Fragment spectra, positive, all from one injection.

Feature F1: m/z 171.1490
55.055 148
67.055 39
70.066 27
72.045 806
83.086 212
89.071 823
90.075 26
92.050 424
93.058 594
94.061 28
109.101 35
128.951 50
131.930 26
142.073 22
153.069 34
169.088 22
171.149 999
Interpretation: Ion C9H19N2O+, likely [M+H]+ of C9H18N2O; structure open. tR 3.7 min.
Possible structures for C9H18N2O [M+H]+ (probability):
  3-Cyclohexyl-1,1-dimethylurea, CN(C)C(=O)NC1CCCCC1, p=0.36
  something else, p=0.64
Annotated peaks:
  55.055: C4H7+ (C5H12N2O lost)
  67.055: C5H7+ (C4H12N2O lost)
  72.045: C3H6NO+ (C6H13N lost)
  83.086: C6H11+ (C3H8N2O lost)
  89.071: C3H9N2O+ (C6H10 lost)
  92.050: C6H6N+ (C3H13NO lost)
  93.058: C6H7N+•
  109.101: C8H13+ (CH6N2O lost)
  171.149: C9H19N2O+ (precursor)

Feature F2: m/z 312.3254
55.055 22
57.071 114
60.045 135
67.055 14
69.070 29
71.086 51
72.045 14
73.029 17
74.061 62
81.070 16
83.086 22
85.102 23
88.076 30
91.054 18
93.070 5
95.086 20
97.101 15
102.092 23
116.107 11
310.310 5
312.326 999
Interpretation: The ion is C20H42NO+. This scan alone may not settle the call. tR 3.6 min.
Annotated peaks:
  55.055: C4H7+
  57.071: C4H9+
  60.045: C2H6NO+
  67.055: C5H7+
  69.070: C5H9+
  71.086: C5H11+
  72.045: C3H6NO+
  74.061: C3H8NO+
  81.070: C6H9+
  83.086: C6H11+
  85.102: C6H13+
  88.076: C4H10NO+
  95.086: C7H11+
  97.101: C7H13+
  102.092: C5H12NO+
  116.107: C6H14NO+ (C14H28 lost)
  312.326: C20H42NO+ (precursor)

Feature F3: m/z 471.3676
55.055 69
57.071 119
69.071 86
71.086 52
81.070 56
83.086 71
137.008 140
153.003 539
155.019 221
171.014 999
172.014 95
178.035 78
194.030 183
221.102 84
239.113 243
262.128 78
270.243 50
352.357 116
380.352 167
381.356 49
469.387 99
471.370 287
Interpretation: Fragments with one fitting formula: 83.086 C6H11+, 81.070 C6H9+, 71.086 C5H11+, 69.071 C5H9+, 57.071 C4H9+. Formula: undetermined. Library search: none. tR 3.7 min.

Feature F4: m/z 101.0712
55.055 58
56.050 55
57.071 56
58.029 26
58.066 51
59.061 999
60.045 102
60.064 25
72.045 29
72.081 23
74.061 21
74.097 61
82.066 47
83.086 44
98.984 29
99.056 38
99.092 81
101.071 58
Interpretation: Ion C4H9N2O+, likely [M+H]+ of C4H8N2O; structure open. tR 3.6 min.
Annotated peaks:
  56.050: C3H6N+ (CH3NO lost)
  58.066: C3H8N+ (HNCO lost)
  59.061: C2H7N2+ (C2H2O lost)
  60.045: C2H6NO+ (C2H3N lost)
  101.071: C4H9N2O+ (precursor)

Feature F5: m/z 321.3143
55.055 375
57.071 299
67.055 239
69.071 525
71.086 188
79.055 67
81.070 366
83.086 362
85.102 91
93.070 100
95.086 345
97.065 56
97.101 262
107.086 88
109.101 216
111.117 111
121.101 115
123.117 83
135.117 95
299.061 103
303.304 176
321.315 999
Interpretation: Ion C22H41O+, likely [M+H-H2O]+ of C22H42O2; structure open. Likely class: Fatty Acyls. tR 3.7 min.
Annotated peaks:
  55.055: C4H7+
  57.071: C4H9+
  67.055: C5H7+
  69.071: C5H9+
  71.086: C5H11+
  79.055: C6H7+
  81.070: C6H9+
  83.086: C6H11+
  85.102: C6H13+
  93.070: C7H9+
  95.086: C7H11+
  97.065: C6H9O+
  97.101: C7H13+
  107.086: C8H11+
  109.101: C8H13+
  111.117: C8H15+
  121.101: C9H13+
  123.117: C9H15+ (C13H26O lost)
  135.117: C10H15+ (C12H26O lost)
  303.304: C22H39+ (H2O lost)
  321.315: C22H41O+ (precursor)

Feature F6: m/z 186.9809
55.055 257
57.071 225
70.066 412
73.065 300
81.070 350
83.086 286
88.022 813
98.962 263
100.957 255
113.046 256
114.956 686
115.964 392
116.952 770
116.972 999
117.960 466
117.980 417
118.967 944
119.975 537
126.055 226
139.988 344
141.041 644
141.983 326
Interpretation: Reads as inorganic or metal-containing ion. tR 3.7 min.

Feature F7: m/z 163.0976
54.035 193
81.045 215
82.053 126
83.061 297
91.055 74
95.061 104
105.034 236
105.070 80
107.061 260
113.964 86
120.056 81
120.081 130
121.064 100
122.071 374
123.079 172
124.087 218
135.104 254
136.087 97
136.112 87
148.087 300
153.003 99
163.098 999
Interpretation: The ion is C8H11N4+. This scan alone may not settle the call. tR 3.5 min.
Annotated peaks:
  54.035: C3H4N+ (C5H7N3 lost)
  81.045: C4H5N2+ (C4H6N2 lost)
  83.061: C4H7N2+ (C4H4N2 lost)
  95.061: C5H7N2+ (C3H4N2 lost)
  107.061: C6H7N2+ (C2H4N2 lost)
  120.056: C6H6N3+ (C2H5N lost)
  121.064: C6H7N3+•
  122.071: C6H8N3+ (C2H3N lost)
  123.079: C6H9N3+•
  124.087: C6H10N3+ (C2HN lost)
  136.087: C7H10N3+ (HCN lost)
  163.098: C8H11N4+ (precursor)

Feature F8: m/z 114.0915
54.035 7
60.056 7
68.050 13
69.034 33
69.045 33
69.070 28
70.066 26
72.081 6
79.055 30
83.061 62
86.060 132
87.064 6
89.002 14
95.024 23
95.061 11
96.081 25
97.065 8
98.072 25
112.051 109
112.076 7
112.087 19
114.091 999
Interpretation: Ion C6H12NO+, likely [M+H]+ of C6H11NO; structure open. tR 3.6 min.

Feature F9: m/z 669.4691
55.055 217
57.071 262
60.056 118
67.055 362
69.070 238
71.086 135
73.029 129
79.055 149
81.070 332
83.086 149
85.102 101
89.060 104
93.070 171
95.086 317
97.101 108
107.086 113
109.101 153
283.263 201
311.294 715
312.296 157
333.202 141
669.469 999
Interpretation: Fragments with one fitting formula: 109.101 C8H13+, 107.086 C8H11+, 97.101 C7H13+, 95.086 C7H11+, 93.070 C7H9+, 89.060 C4H9O2+, 85.102 C6H13+, 83.086 C6H11+, 81.070 C6H9+, 79.055 C6H7+, 73.029 C3H5O2+, 71.086 C5H11+, 69.070 C5H9+, 67.055 C5H7+, 57.071 C4H9+, 55.055 C4H7+. Ranked ion formulas (unconfirmed): C41H65O7+ (score 0.08, explains 87%). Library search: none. tR 3.6 min.

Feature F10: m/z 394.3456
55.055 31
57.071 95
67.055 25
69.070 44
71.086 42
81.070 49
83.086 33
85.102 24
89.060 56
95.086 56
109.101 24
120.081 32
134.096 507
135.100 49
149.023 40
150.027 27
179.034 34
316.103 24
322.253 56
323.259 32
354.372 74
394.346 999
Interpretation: Likely DODPA, CC(C)(C)CC(C)(C)c1ccc(Nc2ccc(C(C)(C)CC(C)(C)C)cc2)cc1 or a close isomer (C28H43N, [M+H]+). Likely class: Benzene and substituted derivatives. tR 3.8 min.
Possible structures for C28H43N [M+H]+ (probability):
  DODPA, CC(C)(C)CC(C)(C)c1ccc(Nc2ccc(C(C)(C)CC(C)(C)C)cc2)cc1, p=0.37
  something else, p=0.63
Annotated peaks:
  55.055: C4H7+
  57.071: C4H9+
  67.055: C5H7+
  69.070: C5H9+
  71.086: C5H11+
  81.070: C6H9+
  83.086: C6H11+
  85.102: C6H13+
  95.086: C7H11+
  109.101: C8H13+
  120.081: C8H10N+
  134.096: C9H12N+
  322.253: C23H32N+ (C5H12 lost)
  394.346: C28H44N+ (precursor)

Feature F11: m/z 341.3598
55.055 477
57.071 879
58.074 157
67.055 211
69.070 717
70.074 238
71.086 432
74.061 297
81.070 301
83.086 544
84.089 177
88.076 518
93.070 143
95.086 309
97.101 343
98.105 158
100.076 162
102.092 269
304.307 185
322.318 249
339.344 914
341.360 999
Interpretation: Fragments with one fitting formula: 102.092 C5H12NO+, 100.076 C5H10NO+, 97.101 C7H13+, 95.086 C7H11+, 93.070 C7H9+, 88.076 C4H10NO+, 83.086 C6H11+, 81.070 C6H9+, 74.061 C3H8NO+, 71.086 C5H11+, 69.070 C5H9+, 67.055 C5H7+, 57.071 C4H9+. Formula: undetermined. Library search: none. tR 3.8 min.

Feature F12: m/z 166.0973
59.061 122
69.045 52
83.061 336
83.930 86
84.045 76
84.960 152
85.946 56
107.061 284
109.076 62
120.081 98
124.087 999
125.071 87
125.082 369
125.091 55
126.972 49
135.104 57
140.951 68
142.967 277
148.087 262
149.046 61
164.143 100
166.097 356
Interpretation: Ion C8H12N3O+, likely [M+H]+ of C8H11N3O; structure open. tR 3.6 min.
Possible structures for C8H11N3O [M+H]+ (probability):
  N-(2,5-dimethylpyrimidin-4-yl)acetamide, CC(=O)Nc1nc(C)ncc1C (in silico), p=0.09
  CC(=O)Nc1cnc(C)nc1C (in silico), p=0.04
  CC(=O)Nc1nc(C)cnc1C (in silico), p=0.04
  something else, p=0.83
Annotated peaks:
  59.061: C2H7N2+ (C6H5NO lost)
  69.045: C3H5N2+ (C5H7NO lost)
  83.061: C4H7N2+ (C4H5NO lost)
  84.045: C4H6NO+ (C4H6N2 lost)
  107.061: C6H7N2+ (C2H5NO lost)
  109.076: C6H9N2+ (C2H3NO lost)
  124.087: C6H10N3+ (C2H2O lost)
  125.071: C6H9N2O+ (C2H3N lost)
  148.087: C8H10N3+ (H2O lost)
  166.097: C8H12N3O+ (precursor)

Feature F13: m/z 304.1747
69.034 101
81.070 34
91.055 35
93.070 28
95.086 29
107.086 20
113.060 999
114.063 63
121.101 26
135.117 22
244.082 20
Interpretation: [M+NH4]+ of C14H22O6, probably C=C(C)C(=O)OCCOCCOCCOC(=O)C(=C)C. Likely class: Carboxylic acids and derivatives. tR 3.7 min.
Possible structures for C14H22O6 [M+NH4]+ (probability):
  C=C(C)C(=O)OCCOCCOCCOC(=O)C(=C)C, p=0.73
  something else, p=0.27
Annotated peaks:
  69.034: C4H5O+
  113.060: C6H9O2+ (C8H17NO4 lost)

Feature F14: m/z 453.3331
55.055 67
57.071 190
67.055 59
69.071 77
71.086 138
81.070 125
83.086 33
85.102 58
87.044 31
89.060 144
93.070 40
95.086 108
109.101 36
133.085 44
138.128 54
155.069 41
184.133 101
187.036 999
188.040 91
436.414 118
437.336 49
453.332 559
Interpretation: Ranked ion formulas (unconfirmed): C23H50O6P+ (score 0.52, explains 71%). The first would be C23H49O6P as [M+H]+. Under C23H50O6P+: fragment formulas: 187.036 C4H12O6P+, 95.086 C7H11+, 93.070 C7H9+, 85.102 C6H13+, 81.070 C6H9+, 71.086 C5H11+, 69.071 C5H9+, 67.055 C5H7+, 57.071 C4H9+, 55.055 C4H7+. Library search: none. tR 3.8 min.

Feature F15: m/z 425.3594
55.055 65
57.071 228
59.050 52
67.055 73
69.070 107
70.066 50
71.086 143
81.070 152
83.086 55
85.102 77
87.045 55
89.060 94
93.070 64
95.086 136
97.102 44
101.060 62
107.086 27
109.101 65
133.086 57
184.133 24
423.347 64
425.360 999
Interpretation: Fragments with one fitting formula: 133.086 C6H13O3+, 109.101 C8H13+, 107.086 C8H11+, 101.060 C5H9O2+, 97.102 C7H13+, 95.086 C7H11+, 93.070 C7H9+, 89.060 C4H9O2+, 87.045 C4H7O2+, 85.102 C6H13+, 83.086 C6H11+, 81.070 C6H9+, 71.086 C5H11+, 70.066 C4H8N+, 69.070 C5H9+, 67.055 C5H7+, 59.050 C3H7O+, 57.071 C4H9+. Formula: undetermined. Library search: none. tR 3.7 min.

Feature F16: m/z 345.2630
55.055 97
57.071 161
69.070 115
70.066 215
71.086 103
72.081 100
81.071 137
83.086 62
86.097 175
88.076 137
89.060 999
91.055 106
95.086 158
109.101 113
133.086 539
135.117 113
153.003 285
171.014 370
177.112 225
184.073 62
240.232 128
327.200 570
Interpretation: Fragments with one fitting formula: 135.117 C10H15+, 133.086 C6H13O3+, 109.101 C8H13+, 95.086 C7H11+, 91.055 C7H7+, 89.060 C4H9O2+, 88.076 C4H10NO+, 86.097 C5H12N+, 83.086 C6H11+, 81.071 C6H9+, 72.081 C4H10N+, 71.086 C5H11+, 70.066 C4H8N+, 69.070 C5H9+, 57.071 C4H9+. Formula: undetermined. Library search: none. tR 3.7 min.

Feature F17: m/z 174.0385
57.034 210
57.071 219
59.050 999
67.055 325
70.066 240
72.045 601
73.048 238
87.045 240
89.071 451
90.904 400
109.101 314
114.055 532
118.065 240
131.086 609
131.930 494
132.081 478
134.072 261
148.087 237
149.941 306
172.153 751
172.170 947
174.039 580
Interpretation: Tentative composition C5H5N5NaO+. This ion alone may not settle the call. Some main peaks are unassigned, so the spectrum may be mixed. tR 3.6 min.

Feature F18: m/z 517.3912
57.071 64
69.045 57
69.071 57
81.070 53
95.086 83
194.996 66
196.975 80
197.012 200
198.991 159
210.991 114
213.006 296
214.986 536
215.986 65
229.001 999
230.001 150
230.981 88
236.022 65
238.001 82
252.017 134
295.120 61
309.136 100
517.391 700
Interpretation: Fragments with one fitting formula: 95.086 C7H11+, 81.070 C6H9+, 69.071 C5H9+, 69.045 C3H5N2+. Formula: undetermined. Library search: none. tR 3.7 min.

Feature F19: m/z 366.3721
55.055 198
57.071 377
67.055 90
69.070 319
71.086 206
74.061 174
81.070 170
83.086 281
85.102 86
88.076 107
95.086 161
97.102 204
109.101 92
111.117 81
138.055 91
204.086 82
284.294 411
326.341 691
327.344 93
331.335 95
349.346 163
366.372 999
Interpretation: Ion C24H48NO+, likely [M+H]+ of C24H47NO; structure open. Likely class: Fatty Acyls. tR 3.8 min.
Annotated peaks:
  55.055: C4H7+
  57.071: C4H9+
  67.055: C5H7+
  69.070: C5H9+
  71.086: C5H11+
  74.061: C3H8NO+
  81.070: C6H9+
  83.086: C6H11+
  85.102: C6H13+
  88.076: C4H10NO+
  95.086: C7H11+
  97.102: C7H13+
  109.101: C8H13+
  111.117: C8H15+
  284.294: C18H38NO+ (C6H10 lost)
  326.341: C21H44NO+ (C3H4 lost)
  349.346: C24H45O+ (NH3 lost)
  366.372: C24H48NO+ (precursor)

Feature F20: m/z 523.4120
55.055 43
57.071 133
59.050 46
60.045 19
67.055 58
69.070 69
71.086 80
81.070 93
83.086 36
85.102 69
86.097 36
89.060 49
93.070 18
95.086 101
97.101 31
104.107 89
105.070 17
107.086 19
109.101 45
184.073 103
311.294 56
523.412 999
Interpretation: Fragments with one fitting formula: 109.101 C8H13+, 107.086 C8H11+, 105.070 C8H9+, 104.107 C5H14NO+, 97.101 C7H13+, 95.086 C7H11+, 93.070 C7H9+, 89.060 C4H9O2+, 86.097 C5H12N+, 85.102 C6H13+, 83.086 C6H11+, 81.070 C6H9+, 71.086 C5H11+, 69.070 C5H9+, 67.055 C5H7+, 59.050 C3H7O+, 57.071 C4H9+. Formula: undetermined. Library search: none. tR 3.7 min.

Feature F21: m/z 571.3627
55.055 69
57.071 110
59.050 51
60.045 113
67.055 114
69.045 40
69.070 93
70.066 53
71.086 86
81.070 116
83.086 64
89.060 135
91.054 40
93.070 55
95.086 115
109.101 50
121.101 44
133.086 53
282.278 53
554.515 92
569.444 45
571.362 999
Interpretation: Fragments with one fitting formula: 121.101 C9H13+, 109.101 C8H13+, 95.086 C7H11+, 93.070 C7H9+, 91.054 C7H7+, 89.060 C4H9O2+, 83.086 C6H11+, 81.070 C6H9+, 71.086 C5H11+, 70.066 C4H8N+, 69.070 C5H9+, 69.045 C3H5N2+, 67.055 C5H7+, 60.045 C2H6NO+, 59.050 C3H7O+, 57.071 C4H9+, 55.055 C4H7+. Formula: undetermined. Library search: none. tR 3.8 min.

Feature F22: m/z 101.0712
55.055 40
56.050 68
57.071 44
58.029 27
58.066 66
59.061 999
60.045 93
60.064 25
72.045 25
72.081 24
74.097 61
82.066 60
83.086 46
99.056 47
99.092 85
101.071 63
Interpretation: Ion C4H9N2O+, likely [M+H]+ of C4H8N2O; structure open. tR 3.8 min.
Annotated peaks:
  56.050: C3H6N+ (CH3NO lost)
  58.066: C3H8N+ (HNCO lost)
  59.061: C2H7N2+ (C2H2O lost)
  60.045: C2H6NO+ (C2H3N lost)
  101.071: C4H9N2O+ (precursor)

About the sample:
Acquired on: Q Exactive
Run type: blank
Method: C8 column, positive mode, Q Exactive
Title: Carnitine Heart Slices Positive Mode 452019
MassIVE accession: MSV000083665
